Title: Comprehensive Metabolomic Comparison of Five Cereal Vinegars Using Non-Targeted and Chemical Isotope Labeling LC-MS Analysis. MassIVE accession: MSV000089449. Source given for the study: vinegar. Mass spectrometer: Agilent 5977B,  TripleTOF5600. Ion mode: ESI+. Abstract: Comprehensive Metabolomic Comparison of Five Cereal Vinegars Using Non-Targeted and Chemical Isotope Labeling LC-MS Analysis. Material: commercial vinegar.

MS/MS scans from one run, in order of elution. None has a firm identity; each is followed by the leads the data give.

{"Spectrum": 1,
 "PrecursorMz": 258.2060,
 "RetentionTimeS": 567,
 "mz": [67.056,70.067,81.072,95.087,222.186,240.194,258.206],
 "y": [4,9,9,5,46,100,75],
 "ann": ["","","","","C14H24NO+ loss of 2 H2O","C14H26NO2+ loss of H2O","C14H28NO3+ precursor"]}
Result: Best ion formula, uncertain: C14H28NO3+. The call may need more than this one scan.

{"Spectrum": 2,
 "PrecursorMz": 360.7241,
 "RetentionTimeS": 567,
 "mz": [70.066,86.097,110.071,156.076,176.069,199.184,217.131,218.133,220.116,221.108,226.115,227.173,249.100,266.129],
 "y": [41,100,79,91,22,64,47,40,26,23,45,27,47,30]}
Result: Small ions: 110.071 C5H8N3+, 86.097 C5H12N+, 70.066 C4H8N+. Possible markers: 110.071 (histidine immonium), 86.097 (leucine or isoleucine immonium), 70.066 (proline immonium). Formula: undetermined. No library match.

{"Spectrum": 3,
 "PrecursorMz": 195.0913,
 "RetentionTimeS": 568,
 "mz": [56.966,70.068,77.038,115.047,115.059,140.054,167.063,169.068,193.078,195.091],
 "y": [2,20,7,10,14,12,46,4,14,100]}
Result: The ion is C13H11N2+. This ion alone may not settle the call.

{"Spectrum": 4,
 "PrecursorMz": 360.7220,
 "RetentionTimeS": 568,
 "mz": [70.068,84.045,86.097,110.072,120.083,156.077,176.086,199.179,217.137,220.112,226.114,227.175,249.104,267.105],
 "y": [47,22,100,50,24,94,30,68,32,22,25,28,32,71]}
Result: Small ions: 86.097 C5H12N+, 84.045 C4H6NO+. Possible markers: 86.097 (leucine or isoleucine immonium), 84.045 (glutamate or glutamine fragment). Formula: undetermined. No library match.

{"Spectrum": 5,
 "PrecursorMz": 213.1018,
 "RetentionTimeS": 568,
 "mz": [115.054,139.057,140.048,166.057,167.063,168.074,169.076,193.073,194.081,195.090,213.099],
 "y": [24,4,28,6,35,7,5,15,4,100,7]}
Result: The ion is C13H13N2O+. This ion alone may not settle the call.

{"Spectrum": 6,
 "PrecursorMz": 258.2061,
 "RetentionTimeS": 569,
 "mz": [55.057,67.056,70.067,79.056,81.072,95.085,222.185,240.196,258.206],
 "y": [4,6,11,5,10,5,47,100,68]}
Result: Neutral losses: H2O to 240.196, 2 H2O to 222.185. Candidate ion formulas, none certain: C14H28NO3+, score 0.95. The first would be C14H27NO3 as [M+H]+. Assuming C14H28NO3+: main product ions: 240.196 C14H26NO2+, 222.185 C14H24NO+, 95.085 C7H11+. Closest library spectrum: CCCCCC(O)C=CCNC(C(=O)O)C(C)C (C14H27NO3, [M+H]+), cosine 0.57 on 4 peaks; too weak to name it.

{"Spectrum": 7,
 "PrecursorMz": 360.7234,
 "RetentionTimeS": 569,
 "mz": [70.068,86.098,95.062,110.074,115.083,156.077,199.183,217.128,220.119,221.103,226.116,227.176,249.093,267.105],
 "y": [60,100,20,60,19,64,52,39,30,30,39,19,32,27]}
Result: Small ions: 86.098 C5H12N+. Possible markers: 86.098 (leucine or isoleucine immonium). Formula: undetermined. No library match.

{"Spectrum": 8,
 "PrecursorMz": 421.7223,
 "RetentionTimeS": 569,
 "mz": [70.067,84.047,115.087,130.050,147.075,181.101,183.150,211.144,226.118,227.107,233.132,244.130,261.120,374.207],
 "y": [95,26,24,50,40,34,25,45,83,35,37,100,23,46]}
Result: Small ions: 130.050 C5H8NO3+, 115.087 C5H11N2O+. Formula: undetermined. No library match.
